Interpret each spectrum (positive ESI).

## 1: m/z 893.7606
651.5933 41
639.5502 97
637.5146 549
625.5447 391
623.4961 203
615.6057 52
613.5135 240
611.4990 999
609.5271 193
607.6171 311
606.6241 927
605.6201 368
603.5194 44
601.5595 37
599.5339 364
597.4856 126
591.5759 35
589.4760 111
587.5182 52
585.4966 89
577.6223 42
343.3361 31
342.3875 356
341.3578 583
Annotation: Tentative composition C56H102NaO6+. This scan alone may not settle the call. Retention 28.1 min.

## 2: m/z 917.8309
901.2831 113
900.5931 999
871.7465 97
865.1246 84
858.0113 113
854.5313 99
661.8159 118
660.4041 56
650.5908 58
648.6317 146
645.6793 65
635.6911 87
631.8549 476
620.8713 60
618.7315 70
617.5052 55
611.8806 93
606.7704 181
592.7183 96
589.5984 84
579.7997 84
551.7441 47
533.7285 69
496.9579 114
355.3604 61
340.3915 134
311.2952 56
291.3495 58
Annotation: Tentative composition C57H109N2O6+. This ion alone may not settle the call. Retention 28.2 min.

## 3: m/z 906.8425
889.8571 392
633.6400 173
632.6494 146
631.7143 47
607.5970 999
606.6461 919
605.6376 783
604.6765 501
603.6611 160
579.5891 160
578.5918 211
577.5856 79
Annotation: Tentative composition C57H110NO6+. The selected precursor is its M+2 isotope peak. Retention 28.7 min.

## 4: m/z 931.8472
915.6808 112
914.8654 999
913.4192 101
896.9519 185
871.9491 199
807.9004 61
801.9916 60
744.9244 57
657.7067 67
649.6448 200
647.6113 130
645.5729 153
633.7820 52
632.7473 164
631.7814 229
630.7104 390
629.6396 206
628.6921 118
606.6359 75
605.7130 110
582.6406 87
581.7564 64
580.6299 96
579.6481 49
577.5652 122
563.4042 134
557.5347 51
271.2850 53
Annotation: Tentative composition C58H111N2O6+. This ion alone may not settle the call. Retention 28.5 min.

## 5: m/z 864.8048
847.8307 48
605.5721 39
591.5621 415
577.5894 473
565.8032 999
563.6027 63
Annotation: Tentative composition C54H106NO6+. This scan alone may not settle the call. Retention 28.4 min.

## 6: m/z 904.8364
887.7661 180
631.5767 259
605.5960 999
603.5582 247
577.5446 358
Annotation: Ion formula C57H110NO6+; adduct and structure open. This scan alone may not settle the call. Retention 28.6 min.

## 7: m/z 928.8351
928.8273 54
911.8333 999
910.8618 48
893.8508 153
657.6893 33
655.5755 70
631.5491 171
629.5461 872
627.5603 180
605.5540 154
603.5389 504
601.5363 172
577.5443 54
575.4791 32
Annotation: Ion formula C59H110NO6+; adduct and structure open. Class: Glycerolipids. This scan alone may not settle the call. Retention 28.3 min.
Peak assignments: 603.5389 C39H71O4+; 605.5540 C39H73O4+; 627.5603 C38H75O6+; 911.8333 C59H109NO5+•; 928.8273 precursor

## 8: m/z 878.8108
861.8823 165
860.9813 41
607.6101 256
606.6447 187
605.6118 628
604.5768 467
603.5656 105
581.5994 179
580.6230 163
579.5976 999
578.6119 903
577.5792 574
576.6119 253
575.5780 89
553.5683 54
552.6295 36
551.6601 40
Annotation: Tentative composition C55H106NO6+. The selected precursor is its M+2 isotope peak. Retention 28.4 min.

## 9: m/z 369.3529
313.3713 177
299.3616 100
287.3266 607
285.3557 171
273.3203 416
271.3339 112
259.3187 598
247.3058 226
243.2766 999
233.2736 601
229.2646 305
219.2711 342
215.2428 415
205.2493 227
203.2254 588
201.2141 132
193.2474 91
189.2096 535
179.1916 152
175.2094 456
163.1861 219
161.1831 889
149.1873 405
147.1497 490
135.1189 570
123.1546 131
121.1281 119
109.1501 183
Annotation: Ion formula C27H45+; adduct and structure open. This scan alone may not settle the call. Much of the strong signal is not assigned to this ion. Retention 28.6 min.

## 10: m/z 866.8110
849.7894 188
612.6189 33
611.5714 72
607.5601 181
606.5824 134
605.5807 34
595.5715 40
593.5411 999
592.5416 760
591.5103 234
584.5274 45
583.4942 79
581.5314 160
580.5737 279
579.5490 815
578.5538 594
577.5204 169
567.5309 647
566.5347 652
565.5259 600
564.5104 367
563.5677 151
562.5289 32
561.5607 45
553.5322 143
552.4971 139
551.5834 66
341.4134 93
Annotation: Ion formula C54H106NO6+; adduct and structure open. The selected precursor is its M+2 isotope peak. Retention 28.5 min.

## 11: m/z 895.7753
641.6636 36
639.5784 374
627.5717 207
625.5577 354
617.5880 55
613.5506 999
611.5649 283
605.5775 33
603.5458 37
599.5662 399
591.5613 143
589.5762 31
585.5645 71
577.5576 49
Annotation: Ion formula C56H104NaO6+; adduct and structure open. This scan alone may not settle the call. Retention 28.5 min.

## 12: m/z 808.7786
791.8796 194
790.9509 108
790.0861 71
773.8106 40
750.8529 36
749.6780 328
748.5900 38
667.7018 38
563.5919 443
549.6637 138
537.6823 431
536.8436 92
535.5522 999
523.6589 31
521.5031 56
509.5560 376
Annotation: Tentative composition C51H102NO5+. Retention 28.6 min.

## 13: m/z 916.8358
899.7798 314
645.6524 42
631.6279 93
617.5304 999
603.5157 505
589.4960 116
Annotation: Ion formula C58H110NO6+; adduct and structure open. This scan alone may not settle the call. Much of the strong signal is not assigned to this ion. Retention 28.4 min.

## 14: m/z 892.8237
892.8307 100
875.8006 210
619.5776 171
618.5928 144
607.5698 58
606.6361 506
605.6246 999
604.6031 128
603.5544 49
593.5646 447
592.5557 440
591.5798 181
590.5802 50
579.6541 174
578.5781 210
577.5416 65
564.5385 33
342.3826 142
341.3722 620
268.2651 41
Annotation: Tentative composition C56H108NO6+. The selected precursor is its M+2 isotope peak. Retention 28.4 min.

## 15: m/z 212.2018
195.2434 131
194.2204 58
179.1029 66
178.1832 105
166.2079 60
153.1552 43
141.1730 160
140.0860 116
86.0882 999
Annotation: Tentative composition C13H26NO+. Much of the strong signal is not assigned to this ion. Retention 28.5 min.

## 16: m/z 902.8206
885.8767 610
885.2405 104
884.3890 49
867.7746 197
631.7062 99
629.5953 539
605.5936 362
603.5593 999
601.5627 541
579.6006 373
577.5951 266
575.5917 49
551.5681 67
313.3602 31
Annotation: C57H108NO6+; most likely C57H104O6 as [M+NH4]+. No structure assigned. Retention 28.5 min.

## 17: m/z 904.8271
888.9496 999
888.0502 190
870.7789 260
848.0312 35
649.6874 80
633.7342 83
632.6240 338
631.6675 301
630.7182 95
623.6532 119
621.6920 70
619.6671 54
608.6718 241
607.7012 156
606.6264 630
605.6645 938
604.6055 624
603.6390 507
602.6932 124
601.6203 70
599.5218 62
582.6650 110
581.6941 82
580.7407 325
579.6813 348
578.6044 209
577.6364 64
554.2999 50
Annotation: Tentative composition C57H108NO6+. The selected precursor is its M+2 isotope peak. Retention 28.4 min.

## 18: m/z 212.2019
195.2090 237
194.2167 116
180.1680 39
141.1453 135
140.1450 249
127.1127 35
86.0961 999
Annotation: C13H26NO+; most likely C13H25NO as [M+H]+. No structure assigned. Retention 28.1 min.
Peak assignments: 86.0961 C5H12N+ loss of C8H14O

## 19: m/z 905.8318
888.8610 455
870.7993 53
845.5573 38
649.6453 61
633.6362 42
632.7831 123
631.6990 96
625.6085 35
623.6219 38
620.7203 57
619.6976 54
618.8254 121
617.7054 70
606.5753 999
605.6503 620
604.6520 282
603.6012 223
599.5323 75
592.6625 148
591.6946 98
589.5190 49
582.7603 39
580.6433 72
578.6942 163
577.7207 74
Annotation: Tentative composition C56H109N2O6+. This ion alone may not settle the call. Retention 28.5 min.

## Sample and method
Sample origin: Homo sapiens
Mass spectrometer: LTQ Orbitrap Velos
Study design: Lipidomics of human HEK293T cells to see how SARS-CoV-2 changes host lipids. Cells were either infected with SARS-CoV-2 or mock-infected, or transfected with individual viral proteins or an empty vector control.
Treatment: viral protein orf9c plasmid
Material: cells
Time: 48 h
Strain: HEK293T
Project: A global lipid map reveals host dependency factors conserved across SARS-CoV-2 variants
